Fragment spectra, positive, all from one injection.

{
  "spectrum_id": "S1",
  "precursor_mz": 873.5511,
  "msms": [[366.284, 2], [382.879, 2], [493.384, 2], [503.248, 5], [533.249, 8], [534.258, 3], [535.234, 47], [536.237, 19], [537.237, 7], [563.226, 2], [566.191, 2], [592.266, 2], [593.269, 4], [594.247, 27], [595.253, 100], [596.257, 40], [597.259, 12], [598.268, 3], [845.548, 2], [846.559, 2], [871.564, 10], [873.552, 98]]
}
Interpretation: Best ion formula, uncertain: C54H73N4O6+. A better scan would help confirm this. (p = 0.72). Eluted at 10.1 min.
Assigned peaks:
m/z 535.234 C32H31N4O4+
m/z 594.247 C34H34N4O6+•
m/z 595.253 C34H35N4O6+
m/z 873.552 C54H73N4O6+ precursor

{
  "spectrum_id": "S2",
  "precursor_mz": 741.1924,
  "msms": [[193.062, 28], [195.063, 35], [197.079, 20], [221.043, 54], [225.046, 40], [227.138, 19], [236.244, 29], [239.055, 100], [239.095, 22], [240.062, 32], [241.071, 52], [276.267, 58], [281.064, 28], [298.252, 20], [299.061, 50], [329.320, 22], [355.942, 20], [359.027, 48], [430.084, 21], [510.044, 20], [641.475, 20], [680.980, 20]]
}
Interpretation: Reads as siloxane background ion. A better scan would help confirm this. (p = 0.93). Eluted at 10.0 min.

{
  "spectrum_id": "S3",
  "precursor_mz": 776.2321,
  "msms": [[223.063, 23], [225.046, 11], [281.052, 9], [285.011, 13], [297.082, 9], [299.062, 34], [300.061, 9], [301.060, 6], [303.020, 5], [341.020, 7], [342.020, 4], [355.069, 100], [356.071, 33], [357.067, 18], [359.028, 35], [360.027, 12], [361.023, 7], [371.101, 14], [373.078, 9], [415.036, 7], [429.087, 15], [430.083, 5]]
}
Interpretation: Reads as siloxane background ion. (p = 0.95). Eluted at 10.0 min.

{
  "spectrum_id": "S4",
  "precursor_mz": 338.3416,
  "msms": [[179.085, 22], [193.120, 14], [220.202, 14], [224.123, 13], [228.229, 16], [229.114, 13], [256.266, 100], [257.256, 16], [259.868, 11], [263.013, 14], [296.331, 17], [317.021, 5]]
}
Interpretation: Ion formula C22H44NO+; adduct and structure open. A better scan would help confirm this. Eluted at 10.0 min.

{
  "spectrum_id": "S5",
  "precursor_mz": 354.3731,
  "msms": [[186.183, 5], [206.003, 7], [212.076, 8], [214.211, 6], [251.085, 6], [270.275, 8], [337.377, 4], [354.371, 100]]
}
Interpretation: Best ion formula, uncertain: C23H48NO+. A better scan would help confirm this. Eluted at 10.1 min.

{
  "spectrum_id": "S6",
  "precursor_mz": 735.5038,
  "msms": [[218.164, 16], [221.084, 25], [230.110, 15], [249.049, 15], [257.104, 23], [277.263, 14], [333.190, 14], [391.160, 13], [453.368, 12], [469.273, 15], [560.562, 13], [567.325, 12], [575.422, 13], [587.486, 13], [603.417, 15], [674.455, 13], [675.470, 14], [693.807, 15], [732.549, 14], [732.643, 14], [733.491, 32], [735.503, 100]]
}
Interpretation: Best ion formula, uncertain: C40H72NaO10+. A better scan would help confirm this. Eluted at 10.3 min.

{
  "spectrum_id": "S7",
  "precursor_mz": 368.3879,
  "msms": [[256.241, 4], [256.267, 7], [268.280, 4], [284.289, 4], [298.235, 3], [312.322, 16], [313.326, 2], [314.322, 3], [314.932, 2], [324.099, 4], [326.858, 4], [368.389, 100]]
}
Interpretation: Best ion formula, uncertain: C24H50NO+. A better scan would help confirm this. Eluted at 10.2 min.

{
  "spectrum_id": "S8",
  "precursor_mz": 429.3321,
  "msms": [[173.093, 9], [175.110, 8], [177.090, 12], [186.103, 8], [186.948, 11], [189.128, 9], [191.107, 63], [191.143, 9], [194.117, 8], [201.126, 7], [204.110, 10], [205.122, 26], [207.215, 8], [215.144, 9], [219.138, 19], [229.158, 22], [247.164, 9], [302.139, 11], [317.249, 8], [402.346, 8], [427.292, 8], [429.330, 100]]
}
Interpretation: Candidate ion formulas, none certain: C23H45N2O5+, score 0.23. Eluted at 10.0 min.

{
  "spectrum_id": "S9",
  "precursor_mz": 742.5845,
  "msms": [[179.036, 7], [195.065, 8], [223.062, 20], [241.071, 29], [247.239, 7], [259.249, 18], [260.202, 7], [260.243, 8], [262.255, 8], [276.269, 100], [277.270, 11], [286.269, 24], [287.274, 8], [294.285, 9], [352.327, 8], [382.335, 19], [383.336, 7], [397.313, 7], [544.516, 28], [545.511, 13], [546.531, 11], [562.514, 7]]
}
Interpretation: Probably HexCer 36:2;O3, C42H79NO9, as [M+H]+. A better scan would help confirm this. (p = 0.83). Eluted at 10.0 min.
Assigned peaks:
m/z 195.065 C10H11O4+
m/z 223.062 C14H9NO2+•
m/z 241.071 C11H13O6+
m/z 260.202 C17H26NO+
m/z 276.269 C19H34N+
m/z 545.511 C33H69O5+ (C9H11NO4 lost)

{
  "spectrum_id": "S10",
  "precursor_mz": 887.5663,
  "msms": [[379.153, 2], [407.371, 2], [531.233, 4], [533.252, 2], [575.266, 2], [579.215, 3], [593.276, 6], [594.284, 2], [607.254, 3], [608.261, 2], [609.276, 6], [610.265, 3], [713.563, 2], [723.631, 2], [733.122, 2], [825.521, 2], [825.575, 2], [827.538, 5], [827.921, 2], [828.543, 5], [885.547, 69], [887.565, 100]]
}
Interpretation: Best ion formula, uncertain: C55H75N4O6+. Eluted at 10.1 min.

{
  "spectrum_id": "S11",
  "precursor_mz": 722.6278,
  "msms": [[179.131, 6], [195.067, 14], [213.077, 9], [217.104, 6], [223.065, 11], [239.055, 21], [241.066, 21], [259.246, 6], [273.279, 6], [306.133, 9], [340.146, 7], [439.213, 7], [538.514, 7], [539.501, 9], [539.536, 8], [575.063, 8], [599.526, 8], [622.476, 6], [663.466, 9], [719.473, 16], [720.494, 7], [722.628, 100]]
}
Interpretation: Ion formula C42H85NNaO6+; adduct and structure open. This ion alone may not settle the call. Eluted at 10.0 min.

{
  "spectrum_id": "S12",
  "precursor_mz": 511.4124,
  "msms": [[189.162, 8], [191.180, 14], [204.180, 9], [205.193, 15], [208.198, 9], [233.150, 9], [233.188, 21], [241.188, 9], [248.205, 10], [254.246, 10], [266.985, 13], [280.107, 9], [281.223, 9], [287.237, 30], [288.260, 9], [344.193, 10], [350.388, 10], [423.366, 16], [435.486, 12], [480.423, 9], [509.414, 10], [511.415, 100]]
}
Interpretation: Best ion formula, uncertain: C34H55O3+. A better scan would help confirm this. Eluted at 10.3 min.

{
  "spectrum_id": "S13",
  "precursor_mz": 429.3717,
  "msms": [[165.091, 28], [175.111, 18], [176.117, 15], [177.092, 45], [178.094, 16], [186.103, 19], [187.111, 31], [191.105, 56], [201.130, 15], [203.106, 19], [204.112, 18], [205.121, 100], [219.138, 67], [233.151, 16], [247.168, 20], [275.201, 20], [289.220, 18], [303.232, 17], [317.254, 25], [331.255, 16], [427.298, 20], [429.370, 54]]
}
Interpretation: Best ion formula, uncertain: C29H49O2+. Eluted at 10.1 min.

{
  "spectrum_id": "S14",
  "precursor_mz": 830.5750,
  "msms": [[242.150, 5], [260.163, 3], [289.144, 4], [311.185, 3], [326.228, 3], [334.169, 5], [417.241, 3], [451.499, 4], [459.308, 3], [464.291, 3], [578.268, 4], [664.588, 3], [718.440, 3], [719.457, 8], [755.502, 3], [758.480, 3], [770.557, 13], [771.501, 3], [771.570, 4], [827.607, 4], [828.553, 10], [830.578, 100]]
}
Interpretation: Neutral losses: C3H9N to 771.501, C2H4O2 to 770.557. Eluted at 10.3 min.

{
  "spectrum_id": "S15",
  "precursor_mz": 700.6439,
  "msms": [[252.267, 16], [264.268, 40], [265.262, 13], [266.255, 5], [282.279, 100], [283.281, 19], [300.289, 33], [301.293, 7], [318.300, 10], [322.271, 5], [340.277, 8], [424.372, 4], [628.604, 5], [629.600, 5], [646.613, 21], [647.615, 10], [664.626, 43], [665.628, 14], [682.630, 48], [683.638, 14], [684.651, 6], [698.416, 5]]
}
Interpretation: Ion C42H86NO6+, likely [M+H]+ of C42H85NO6; structure open. Class: Sphingolipids. (p = 0.97). Eluted at 10.0 min.
Assigned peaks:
m/z 264.268 C18H34N+
m/z 282.279 C18H36NO+
m/z 300.289 C18H38NO2+
m/z 318.300 C18H40NO3+
m/z 628.604 C42H78NO2+ (H8O4 lost)
m/z 646.613 C42H80NO3+ (3 H2O lost)
m/z 664.626 C42H82NO4+ (2 H2O lost)

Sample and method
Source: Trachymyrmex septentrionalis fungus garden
Acquired on: maXis
Material: fungus garden
Method: C18 reversed phase, ESI, maXis Q-TOF
Extract: dichloromethane/methanol
Project: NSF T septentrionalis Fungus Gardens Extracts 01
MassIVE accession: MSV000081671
